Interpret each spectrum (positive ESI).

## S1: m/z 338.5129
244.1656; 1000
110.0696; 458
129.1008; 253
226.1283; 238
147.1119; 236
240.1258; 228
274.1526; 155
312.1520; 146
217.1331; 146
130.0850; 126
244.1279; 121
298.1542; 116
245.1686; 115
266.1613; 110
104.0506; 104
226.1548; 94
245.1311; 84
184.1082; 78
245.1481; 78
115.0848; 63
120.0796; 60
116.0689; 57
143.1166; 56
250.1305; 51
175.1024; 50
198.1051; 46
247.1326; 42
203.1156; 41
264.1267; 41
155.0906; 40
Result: By mass alone: 116.0689 C5H10NO2+, 115.0848 C5H11N2O+. No confident formula. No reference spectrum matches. Elutes at 3.6 min.

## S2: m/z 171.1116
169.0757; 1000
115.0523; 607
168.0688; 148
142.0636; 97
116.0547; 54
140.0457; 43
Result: Tentative composition C8H15N2O2+. Some main peaks are unassigned, so the spectrum may be mixed. Elutes at 3.9 min.

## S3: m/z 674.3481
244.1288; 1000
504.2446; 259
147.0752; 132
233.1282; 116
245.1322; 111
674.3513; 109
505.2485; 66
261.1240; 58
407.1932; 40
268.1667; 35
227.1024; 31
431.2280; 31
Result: Tentatively CC(N)C(=O)NC(C(=O)N1CCCC1C(=O)NC(Cc1ccc(O)cc1)C(=O)N1CCCC1C(=O)NC(CCC(N)=O)C(=O)O)C(C)C or a related isomer (C32H47N7O9, [M+H]+). Estimated probability 0.51. Elutes at 3.8 min.
Annotated peaks: 674.3513 = C32H48N7O9+ precursor; 147.0752 = C5H11N2O3+
Ranked candidates for C32H47N7O9 [M+H]+: CC(N)C(=O)NC(C(=O)N1CCCC1C(=O)NC(Cc1ccc(O)cc1)C(=O)N1CCCC1C(=O)NC(CCC(N)=O)C(=O)O)C(C)C: 51%; other: 49%

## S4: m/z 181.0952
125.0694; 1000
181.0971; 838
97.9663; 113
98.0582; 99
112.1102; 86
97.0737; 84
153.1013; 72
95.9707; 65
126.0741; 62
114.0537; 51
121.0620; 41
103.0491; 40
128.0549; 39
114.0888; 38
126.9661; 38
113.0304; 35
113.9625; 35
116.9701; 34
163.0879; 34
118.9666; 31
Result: Tentative composition C9H13N2O2+. A better scan would help confirm this. Estimated probability 0.89. Elutes at 3.4 min.
Annotated peaks: 181.0971 = C9H13N2O2+ precursor; 153.1013 = C8H13N2O+ loss of CO; 125.0694 = C6H9N2O+ loss of C3H4O; 114.0537 = C5H8NO2+ loss of C4H5N; 98.0582 = C5H8NO+ loss of C4H5NO; 97.0737 = C5H9N2+ loss of C4H4O2

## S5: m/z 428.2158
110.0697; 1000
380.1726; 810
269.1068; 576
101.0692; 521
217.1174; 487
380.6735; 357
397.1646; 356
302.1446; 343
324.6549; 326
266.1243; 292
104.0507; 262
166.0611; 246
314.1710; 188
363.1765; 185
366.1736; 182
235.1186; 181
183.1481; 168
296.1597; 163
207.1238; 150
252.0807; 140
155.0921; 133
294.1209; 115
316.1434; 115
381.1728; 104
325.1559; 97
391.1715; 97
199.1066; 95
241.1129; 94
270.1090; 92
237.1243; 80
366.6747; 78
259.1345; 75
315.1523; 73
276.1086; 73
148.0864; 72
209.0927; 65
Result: By mass alone: 101.0692 C4H9N2O+. No confident formula. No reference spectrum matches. Elutes at 3.7 min.

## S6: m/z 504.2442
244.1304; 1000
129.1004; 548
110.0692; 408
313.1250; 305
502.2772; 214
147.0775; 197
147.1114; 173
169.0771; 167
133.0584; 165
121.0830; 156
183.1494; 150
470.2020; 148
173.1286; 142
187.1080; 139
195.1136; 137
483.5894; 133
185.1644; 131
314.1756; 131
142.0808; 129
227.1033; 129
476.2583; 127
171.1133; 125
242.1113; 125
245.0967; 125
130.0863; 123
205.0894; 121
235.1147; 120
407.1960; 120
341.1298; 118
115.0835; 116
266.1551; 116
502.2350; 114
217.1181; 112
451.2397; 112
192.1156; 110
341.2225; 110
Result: C24H34N5O7+; most likely C24H33N5O7 as [M+H]+. No structure assigned. A better scan would help confirm this. Estimated probability 0.92. Elutes at 3.8 min.
Annotated peaks: 470.2020 = C23H28N5O6+ loss of CH6O; 341.2225 = C21H29N2O2+ loss of C3H5N3O5; 341.1298 = C15H21N2O7+ loss of C9H13N3; 266.1551 = C11H24NO6+; 245.0967 = C18H13O+; 244.1304 = C15H18NO2+; 242.1113 = C10H16N3O4+; 205.0894 = C6H13N4O4+; 195.1136 = C15H15+; 187.1080 = C8H15N2O3+; 185.1644 = C10H21N2O+; 183.1494 = C10H19N2O+; 173.1286 = C8H17N2O2+; 171.1133 = C8H15N2O2+; 147.1114 = C6H15N2O2+; 130.0863 = C6H12NO2+; 129.1004 = C6H13N2O+; 110.0692 = C5H8N3+
Ranked candidates for C24H33N5O7 [M+H]+: NC(=O)CCC(NC(=O)C1CCCN1C(=O)C(Cc1ccc(O)cc1)NC(=O)C1CCCN1)C(=O)O (in silico): 19%; other: 81%

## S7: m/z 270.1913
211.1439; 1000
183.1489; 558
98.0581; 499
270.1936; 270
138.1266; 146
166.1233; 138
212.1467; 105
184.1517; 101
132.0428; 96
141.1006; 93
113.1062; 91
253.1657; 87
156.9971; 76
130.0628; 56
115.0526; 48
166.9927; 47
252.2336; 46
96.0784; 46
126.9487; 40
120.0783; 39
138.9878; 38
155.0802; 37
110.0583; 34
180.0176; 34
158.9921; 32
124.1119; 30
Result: Tentatively cyclo(L-Leu-Arg), CC(C)CC1NC(=O)C(CCCNC(=N)N)NC1=O or a related isomer (C12H23N5O2, [M+H]+). Estimated probability 0.60. Elutes at 1.6 min.
Annotated peaks: 253.1657 = C12H21N4O2+ loss of NH3; 211.1439 = C11H19N2O2+ loss of CH5N3; 183.1489 = C10H19N2O+ loss of C2H5N3O; 141.1006 = C7H13N2O+ loss of C5H11N3O; 138.1266 = C9H16N+ loss of C3H8N4O2; 132.0428 = C8H6NO+ loss of C4H18N4O; 130.0628 = C9H8N+ loss of C3H16N4O2; 115.0526 = C9H7+ loss of C3H17N5O2; 113.1062 = C6H13N2+ loss of C6H11N3O2; 96.0784 = C6H10N+ loss of C6H14N4O2
Ranked candidates for C12H23N5O2 [M+H]+: cyclo(L-Leu-Arg), CC(C)CC1NC(=O)C(CCCNC(=N)N)NC1=O: 60%; CCC(C)C1NC(=O)C(CCCNC(=N)N)NC1=O (in silico): 5%; other: 35%

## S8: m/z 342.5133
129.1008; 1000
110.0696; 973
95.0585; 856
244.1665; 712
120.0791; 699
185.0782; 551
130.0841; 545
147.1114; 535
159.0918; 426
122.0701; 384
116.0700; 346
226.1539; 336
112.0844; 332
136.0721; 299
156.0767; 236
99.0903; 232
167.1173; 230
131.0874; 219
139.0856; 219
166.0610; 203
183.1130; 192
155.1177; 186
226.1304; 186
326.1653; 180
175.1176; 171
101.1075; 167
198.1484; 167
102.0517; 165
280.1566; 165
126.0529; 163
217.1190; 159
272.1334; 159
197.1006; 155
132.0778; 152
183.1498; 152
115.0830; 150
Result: By mass alone: 116.0700 C5H10NO2+, 101.1075 C5H13N2+, 99.0903 C5H11N2+. No confident formula. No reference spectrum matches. Elutes at 3.8 min.

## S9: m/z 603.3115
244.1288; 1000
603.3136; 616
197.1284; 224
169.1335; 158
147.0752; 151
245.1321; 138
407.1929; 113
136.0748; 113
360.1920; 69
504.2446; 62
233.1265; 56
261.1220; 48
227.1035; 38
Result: [M+H]+ of C29H42N6O8; probably CC(C)C(N)C(=O)N1CCCC1C(=O)NC(Cc1ccc(O)cc1)C(=O)N1CCCC1C(=O)NC(CCC(N)=O)C(=O)O or a near isomer. Estimated probability 0.77. Elutes at 3.6 min.
Annotated peaks: 603.3136 = C29H43N6O8+ precursor; 504.2446 = C24H34N5O7+ loss of C5H9NO; 261.1220 = C14H17N2O3+; 233.1265 = C13H17N2O2+; 197.1284 = C10H17N2O2+; 169.1335 = C9H17N2O+; 147.0752 = C5H11N2O3+; 136.0748 = C8H10NO+
Ranked candidates for C29H42N6O8 [M+H]+: CC(C)C(N)C(=O)N1CCCC1C(=O)NC(Cc1ccc(O)cc1)C(=O)N1CCCC1C(=O)NC(CCC(N)=O)C(=O)O: 77%; other: 23%

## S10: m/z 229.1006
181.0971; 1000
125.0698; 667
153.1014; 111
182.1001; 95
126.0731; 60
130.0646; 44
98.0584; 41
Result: Tentatively cyclo(methionylpropyl), CSCCC1NC(=O)C2CCCN2C1=O or a related isomer (C10H16N2O2S, [M+H]+). Estimated probability 0.59. Elutes at 3.2 min.
Annotated peaks: 181.0971 = C9H13N2O2+ loss of CH4S; 153.1014 = C8H13N2O+ loss of C2H4OS; 130.0646 = C9H8N+ loss of CH9NO2S; 125.0698 = C6H9N2O+ loss of C4H8OS; 98.0584 = C5H8NO+ loss of C5H9NOS
Ranked candidates for C10H16N2O2S [M+H]+: cyclo(methionylpropyl), CSCCC1NC(=O)C2CCCN2C1=O: 59%; other: 41%

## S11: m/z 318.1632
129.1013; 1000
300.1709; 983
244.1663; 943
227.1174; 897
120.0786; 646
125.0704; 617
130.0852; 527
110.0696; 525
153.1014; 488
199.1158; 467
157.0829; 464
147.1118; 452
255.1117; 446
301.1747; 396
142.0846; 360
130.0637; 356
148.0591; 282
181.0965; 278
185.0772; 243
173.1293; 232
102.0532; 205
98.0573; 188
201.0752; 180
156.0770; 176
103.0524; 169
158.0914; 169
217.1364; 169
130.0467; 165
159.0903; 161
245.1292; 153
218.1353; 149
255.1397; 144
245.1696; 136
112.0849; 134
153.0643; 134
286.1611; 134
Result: Tentative composition C13H24N3O6+. Estimated probability 0.60. Elutes at 3.3 min.
Annotated peaks: 244.1663 = C11H22N3O3+ loss of C2H2O3; 218.1353 = C10H20NO4+ loss of C3H4N2O2; 201.0752 = C9H13O5+ loss of C4H11N3O; 185.0772 = C4H13N2O6+ loss of C9H11N; 181.0965 = C9H13N2O2+ loss of C4H11NO4; 159.0903 = C10H11N2+ loss of C3H13NO6; 158.0914 = C6H12N3O2+ loss of C7H12O4; 153.1014 = C8H13N2O+ loss of C5H11NO5; 153.0643 = C7H9N2O2+ loss of C6H15NO4; 148.0591 = C5H10NO4+ loss of C8H14N2O2; 147.1118 = C6H15N2O2+ loss of C7H9NO4; 142.0846 = C7H12NO2+ loss of C6H12N2O4; 130.0852 = C6H12NO2+ loss of C7H12N2O4; 130.0637 = C9H8N+ loss of C4H16N2O6; 129.1013 = C6H13N2O+ loss of C7H11NO5; 125.0704 = C6H9N2O+ loss of C7H15NO5; 120.0786 = C8H10N+ loss of C5H14N2O6; 112.0849 = C5H10N3+; 110.0696 = C5H8N3+; 103.0524 = C8H7+; 102.0532 = C4H8NO2+

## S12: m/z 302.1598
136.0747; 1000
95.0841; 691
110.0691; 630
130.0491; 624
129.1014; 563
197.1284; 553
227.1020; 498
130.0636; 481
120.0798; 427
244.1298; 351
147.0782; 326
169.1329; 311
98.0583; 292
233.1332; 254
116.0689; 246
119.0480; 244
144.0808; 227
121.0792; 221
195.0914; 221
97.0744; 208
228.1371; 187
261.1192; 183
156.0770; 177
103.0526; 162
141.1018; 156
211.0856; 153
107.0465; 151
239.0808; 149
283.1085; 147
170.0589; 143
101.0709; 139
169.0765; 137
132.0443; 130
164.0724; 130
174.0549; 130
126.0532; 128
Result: By mass alone: 116.0689 C5H10NO2+, 101.0709 C4H9N2O+. Tentative formulas, best first: C15H20N5O2+ (92% of fragment height). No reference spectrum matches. Elutes at 3.7 min.

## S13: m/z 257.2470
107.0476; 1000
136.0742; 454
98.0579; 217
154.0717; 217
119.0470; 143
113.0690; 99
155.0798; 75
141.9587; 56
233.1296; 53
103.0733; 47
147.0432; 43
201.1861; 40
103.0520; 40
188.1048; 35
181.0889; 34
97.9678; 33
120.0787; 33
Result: Tentative composition C16H33O2+. A better scan would help confirm this. Some main peaks are unassigned, so the spectrum may be mixed. Elutes at 1.6 min.

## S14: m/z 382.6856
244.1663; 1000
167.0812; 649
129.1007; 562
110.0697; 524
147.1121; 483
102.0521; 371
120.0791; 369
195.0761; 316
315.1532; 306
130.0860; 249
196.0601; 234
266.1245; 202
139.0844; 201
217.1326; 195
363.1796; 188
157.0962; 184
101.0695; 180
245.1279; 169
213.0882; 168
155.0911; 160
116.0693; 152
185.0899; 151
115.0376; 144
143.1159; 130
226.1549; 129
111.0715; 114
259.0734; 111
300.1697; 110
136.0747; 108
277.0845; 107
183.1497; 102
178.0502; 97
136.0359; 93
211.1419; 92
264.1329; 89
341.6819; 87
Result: By mass alone: 116.0693 C5H10NO2+, 101.0695 C4H9N2O+. No confident formula. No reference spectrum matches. Elutes at 3.6 min.

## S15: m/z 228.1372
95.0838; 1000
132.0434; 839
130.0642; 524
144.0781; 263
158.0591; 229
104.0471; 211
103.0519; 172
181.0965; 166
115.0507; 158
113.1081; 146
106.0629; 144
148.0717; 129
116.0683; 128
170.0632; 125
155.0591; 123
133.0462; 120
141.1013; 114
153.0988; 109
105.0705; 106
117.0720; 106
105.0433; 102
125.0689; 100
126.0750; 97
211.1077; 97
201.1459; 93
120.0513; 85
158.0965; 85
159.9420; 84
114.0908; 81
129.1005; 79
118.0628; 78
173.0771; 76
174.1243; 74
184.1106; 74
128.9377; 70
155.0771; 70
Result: Tentative composition C15H18NO+. Estimated probability 0.79. Elutes at 1.6 min.
Annotated peaks: 211.1077 = C15H15O+ loss of NH3; 184.1106 = C13H14N+ loss of C2H4O; 158.0965 = C11H12N+ loss of C4H6O; 158.0591 = C10H8NO+ loss of C5H10; 144.0781 = C10H10N+ loss of C5H8O; 132.0434 = C8H6NO+ loss of C7H12; 130.0642 = C9H8N+ loss of C6H10O; 118.0628 = C8H8N+ loss of C7H10O; 114.0908 = C6H12NO+ loss of C9H6; 106.0629 = C7H8N+ loss of C8H10O; 105.0705 = C8H9+ loss of C7H9NO; 104.0471 = C7H6N+ loss of C8H12O; 103.0519 = C8H7+ loss of C7H11NO; 95.0838 = C7H11+ loss of C8H7NO
Ranked candidates for C15H17NO [M+H]+: 3-hepta-1,6-dien-4-yl-1,3-dihydroindol-2-one, C=CCC(CC=C)C1C(=O)Nc2ccccc21: 14%; 2-hept-1-ynoxy-1H-indole, CCCCCC#COc1cc2ccccc2[nH]1: 4%; 3-(4-methylcyclohexylidene)-1H-indol-2-one, CC1CCC(=C2C(=O)Nc3ccccc32)CC1: 4%; other: 78%

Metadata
Organism: Xenorhabdus
MS platform: impact
Preparation in this study: Bacterial culture extracts analysed by UPLC-HRMS on a Bruker impact QTOF instrument.
Study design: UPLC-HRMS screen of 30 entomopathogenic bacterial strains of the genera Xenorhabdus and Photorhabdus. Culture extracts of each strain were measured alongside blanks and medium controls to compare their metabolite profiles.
Title: Xenorhabdus Photorhabdus GoetheUni
